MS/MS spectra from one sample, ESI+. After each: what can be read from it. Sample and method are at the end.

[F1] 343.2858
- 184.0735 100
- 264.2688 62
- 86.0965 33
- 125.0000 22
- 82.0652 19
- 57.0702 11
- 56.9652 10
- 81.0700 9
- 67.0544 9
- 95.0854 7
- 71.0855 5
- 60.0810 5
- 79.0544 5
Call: By mass alone: 86.0965 C5H12N+, 82.0652 C5H8N+, 81.0700 C6H9+, 67.0544 C5H7+, 57.0702 C4H9+. It comes off at 5.9 min.

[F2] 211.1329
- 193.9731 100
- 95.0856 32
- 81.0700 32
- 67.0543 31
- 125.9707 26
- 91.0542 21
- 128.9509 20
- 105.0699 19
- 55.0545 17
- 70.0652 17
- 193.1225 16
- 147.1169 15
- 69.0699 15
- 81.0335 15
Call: Precursor loses H2O to 193.1225, CH2O2 + H2O to 147.1169. By mass alone: 105.0699 C8H9+, 95.0856 C7H11+, 91.0542 C7H7+, 81.0700 C6H9+, 67.0543 C5H7+. It comes off at 5.9 min.

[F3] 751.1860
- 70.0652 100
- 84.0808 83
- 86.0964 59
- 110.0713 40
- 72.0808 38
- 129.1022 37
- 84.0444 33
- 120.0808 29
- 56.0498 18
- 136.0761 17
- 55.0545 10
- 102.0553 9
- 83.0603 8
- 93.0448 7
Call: By mass alone: 110.0713 C5H8N3+, 86.0964 C5H12N+, 84.0808 C5H10N+, 72.0808 C4H10N+, 70.0652 C4H8N+. It comes off at 5.9 min.

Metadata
Species: Mus musculus
Mass spectrometer: Q Exactive
Preparation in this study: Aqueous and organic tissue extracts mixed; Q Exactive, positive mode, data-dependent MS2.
Extract: aqueous and organic extracts mixed
Method: Q Exactive, positive mode, ddMS2
Material: oesophagus tissue
Data set: Mice GIMap Oesophagus Positive
